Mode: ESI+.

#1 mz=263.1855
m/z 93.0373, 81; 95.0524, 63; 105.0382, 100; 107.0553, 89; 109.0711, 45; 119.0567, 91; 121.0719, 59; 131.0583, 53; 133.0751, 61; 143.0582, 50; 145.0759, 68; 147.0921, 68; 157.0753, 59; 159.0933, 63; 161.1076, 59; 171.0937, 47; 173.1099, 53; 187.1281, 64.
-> By mass alone: 145.0759 C9H9N2+. Retention time: 159 s.

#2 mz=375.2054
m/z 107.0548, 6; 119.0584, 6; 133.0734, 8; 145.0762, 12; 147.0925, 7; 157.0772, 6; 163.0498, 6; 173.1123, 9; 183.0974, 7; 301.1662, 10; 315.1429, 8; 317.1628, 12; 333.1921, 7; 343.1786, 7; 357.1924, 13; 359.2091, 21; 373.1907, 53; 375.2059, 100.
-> Mass differences fit CH4O to 343.1786. By mass alone: 163.0498 C8H7N2O2+, 145.0762 C9H9N2+. Retention time: 173 s.

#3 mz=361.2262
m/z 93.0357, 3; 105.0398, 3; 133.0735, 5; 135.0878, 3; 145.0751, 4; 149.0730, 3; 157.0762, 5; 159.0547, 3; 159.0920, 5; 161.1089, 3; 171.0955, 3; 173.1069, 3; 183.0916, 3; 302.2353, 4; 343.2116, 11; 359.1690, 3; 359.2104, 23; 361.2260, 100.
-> By mass alone: 157.0762 C10H9N2+. Retention time: 40 s.

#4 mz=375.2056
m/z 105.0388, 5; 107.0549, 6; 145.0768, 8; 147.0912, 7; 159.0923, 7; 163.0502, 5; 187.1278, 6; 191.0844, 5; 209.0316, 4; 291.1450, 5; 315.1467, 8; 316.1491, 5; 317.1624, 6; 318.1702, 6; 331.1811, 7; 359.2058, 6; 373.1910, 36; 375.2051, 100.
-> Not annotated. Retention time: 134 s.

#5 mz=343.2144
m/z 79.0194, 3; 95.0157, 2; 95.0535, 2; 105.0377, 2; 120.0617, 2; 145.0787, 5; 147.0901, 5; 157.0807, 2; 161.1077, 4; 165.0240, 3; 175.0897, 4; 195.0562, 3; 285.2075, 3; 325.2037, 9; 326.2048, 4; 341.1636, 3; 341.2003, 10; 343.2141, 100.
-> Mass differences fit H2O to 325.2037. Retention time: 129 s.

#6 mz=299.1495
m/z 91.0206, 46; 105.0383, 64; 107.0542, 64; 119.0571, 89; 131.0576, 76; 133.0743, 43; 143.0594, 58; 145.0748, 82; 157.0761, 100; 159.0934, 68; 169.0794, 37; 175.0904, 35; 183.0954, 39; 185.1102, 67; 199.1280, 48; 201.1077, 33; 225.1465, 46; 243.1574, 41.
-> By mass alone: 157.0761 C10H9N2+. Retention time: 197 s.

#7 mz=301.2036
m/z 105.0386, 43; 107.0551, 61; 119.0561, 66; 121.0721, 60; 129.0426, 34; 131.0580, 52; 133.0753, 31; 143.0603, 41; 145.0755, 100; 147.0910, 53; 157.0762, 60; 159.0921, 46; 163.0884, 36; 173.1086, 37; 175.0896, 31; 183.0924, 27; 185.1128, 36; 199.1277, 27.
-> By mass alone: 157.0762 C10H9N2+, 145.0755 C9H9N2+, 143.0603 C9H7N2+. Retention time: 116 s.

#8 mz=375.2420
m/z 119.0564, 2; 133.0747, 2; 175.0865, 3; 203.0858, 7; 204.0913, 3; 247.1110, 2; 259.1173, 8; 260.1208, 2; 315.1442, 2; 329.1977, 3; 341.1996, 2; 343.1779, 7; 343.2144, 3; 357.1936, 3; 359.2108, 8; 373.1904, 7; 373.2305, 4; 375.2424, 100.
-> Mass differences fit CH4O to 343.2144. Retention time: 208 s.

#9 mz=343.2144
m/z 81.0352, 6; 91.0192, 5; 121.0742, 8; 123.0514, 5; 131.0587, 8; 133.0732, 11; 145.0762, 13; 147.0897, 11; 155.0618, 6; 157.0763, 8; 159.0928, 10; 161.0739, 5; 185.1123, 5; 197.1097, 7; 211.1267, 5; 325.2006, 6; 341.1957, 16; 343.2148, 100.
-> By mass alone: 157.0763 C10H9N2+, 145.0762 C9H9N2+. Retention time: 164 s.

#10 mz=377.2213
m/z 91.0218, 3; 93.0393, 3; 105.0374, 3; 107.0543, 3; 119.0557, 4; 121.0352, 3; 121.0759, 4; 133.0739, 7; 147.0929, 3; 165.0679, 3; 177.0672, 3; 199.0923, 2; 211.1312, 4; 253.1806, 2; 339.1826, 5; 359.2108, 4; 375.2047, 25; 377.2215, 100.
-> Mass differences fit H2O to 359.2108. Candidate ion formulas, none certain: C17H34N2O5P+, score 0.19. Retention time: 22 s.

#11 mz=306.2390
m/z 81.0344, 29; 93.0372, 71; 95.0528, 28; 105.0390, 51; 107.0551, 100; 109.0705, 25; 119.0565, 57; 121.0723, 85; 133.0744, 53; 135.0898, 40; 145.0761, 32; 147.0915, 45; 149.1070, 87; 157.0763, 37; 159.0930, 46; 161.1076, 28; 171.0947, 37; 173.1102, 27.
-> No confident match or formula. Retention time: 218 s.

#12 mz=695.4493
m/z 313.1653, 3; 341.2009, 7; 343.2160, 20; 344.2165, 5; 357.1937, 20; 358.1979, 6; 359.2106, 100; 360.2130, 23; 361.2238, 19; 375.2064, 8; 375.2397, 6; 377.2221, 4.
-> Candidate ion formulas, none certain: C37H63N2O10+, score 0.27. Retention time: 194 s.

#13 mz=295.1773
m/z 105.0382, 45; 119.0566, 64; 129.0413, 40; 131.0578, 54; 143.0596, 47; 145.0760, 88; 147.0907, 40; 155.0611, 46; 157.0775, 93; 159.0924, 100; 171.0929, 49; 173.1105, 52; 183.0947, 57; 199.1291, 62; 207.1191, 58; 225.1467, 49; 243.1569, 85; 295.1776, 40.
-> By mass alone: 145.0760 C9H9N2+. Retention time: 184 s.

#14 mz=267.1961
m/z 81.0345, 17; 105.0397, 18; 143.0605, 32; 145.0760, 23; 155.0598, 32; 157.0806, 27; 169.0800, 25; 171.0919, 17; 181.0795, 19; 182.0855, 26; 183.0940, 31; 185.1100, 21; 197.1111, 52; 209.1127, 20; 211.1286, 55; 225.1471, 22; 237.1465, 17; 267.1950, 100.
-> Unknown. Retention time: 199 s.

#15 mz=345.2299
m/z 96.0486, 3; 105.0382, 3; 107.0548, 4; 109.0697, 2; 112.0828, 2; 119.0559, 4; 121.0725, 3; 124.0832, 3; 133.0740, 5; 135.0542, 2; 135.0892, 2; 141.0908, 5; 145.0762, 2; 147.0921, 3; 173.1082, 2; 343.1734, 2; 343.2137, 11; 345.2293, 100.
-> By mass alone: 145.0762 C9H9N2+, 141.0908 C8H13O2+. Retention time: 159 s.

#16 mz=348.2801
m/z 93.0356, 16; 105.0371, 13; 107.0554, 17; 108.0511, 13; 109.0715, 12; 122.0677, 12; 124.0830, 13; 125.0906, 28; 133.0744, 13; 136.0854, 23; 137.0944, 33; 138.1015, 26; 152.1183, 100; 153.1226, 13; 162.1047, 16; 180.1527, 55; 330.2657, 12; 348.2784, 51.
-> Not annotated. Retention time: 152 s.

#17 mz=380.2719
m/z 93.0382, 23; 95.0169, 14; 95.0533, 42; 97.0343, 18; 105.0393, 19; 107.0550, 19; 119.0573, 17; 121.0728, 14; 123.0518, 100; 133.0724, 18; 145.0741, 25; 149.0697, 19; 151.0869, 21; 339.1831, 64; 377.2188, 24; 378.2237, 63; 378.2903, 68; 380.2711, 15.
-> By mass alone: 151.0869 C8H11N2O+. Retention time: 34 s.

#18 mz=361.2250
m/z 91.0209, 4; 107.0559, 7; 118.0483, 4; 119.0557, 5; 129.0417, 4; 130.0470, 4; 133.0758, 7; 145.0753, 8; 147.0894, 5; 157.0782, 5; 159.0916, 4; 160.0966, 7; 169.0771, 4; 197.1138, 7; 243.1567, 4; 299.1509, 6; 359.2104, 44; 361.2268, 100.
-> By mass alone: 160.0966 C7H14NO3+. Retention time: 92 s.

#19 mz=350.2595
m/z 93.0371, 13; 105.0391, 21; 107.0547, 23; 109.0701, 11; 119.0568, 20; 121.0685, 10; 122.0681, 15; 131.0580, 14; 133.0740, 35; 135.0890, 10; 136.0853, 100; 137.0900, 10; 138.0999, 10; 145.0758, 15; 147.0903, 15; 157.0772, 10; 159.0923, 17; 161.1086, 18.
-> By mass alone: 145.0758 C9H9N2+. Retention time: 211 s.

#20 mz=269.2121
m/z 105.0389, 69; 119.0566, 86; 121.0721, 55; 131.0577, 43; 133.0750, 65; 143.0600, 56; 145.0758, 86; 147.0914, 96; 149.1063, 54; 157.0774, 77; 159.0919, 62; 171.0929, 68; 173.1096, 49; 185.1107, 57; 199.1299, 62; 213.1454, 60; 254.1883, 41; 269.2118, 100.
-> No confident match or formula. Retention time: 172 s.

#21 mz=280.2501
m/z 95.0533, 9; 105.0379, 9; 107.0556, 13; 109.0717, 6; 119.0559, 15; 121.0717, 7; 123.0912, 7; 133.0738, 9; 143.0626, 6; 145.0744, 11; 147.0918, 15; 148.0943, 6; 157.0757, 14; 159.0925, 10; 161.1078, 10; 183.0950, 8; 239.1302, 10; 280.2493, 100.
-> By mass alone: 123.0912 C7H11N2+. Retention time: 44 s.

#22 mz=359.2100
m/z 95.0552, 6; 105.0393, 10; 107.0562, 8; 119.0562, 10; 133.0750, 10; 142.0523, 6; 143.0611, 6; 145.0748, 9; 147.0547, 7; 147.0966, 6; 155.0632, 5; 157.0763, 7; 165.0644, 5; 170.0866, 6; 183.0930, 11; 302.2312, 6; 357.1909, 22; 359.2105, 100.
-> By mass alone: 157.0763 C10H9N2+. Retention time: 32 s.

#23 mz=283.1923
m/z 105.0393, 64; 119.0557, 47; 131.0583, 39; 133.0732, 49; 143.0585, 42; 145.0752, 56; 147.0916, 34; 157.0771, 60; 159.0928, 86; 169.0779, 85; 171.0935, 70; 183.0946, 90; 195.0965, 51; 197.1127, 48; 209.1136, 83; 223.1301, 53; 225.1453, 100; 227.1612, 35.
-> No annotation. Retention time: 189 s.

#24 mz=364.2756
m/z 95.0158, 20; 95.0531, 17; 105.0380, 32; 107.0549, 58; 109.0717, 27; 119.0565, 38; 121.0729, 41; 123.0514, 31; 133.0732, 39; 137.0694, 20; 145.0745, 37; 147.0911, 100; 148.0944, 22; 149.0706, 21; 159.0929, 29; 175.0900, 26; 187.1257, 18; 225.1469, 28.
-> No confident match or formula. Retention time: 74 s.

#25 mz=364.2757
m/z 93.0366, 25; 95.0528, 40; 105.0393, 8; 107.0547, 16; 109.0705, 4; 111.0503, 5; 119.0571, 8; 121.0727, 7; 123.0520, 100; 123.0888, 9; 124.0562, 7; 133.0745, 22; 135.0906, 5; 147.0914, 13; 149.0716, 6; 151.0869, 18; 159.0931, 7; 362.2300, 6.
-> By mass alone: 151.0869 C8H11N2O+. Retention time: 130 s.

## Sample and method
Organism or sample type: Sarcophyton glaucum
Acquired on: maXis
Sample: extract: dichloromethane-methanol (1:1); setting: marine, 5-30 m depth; method: C18 reverse phase, ESI positive, maXis; material: soft coral, dried
Study: Indonesian Marine Soft Coral in Sabang Island 2020
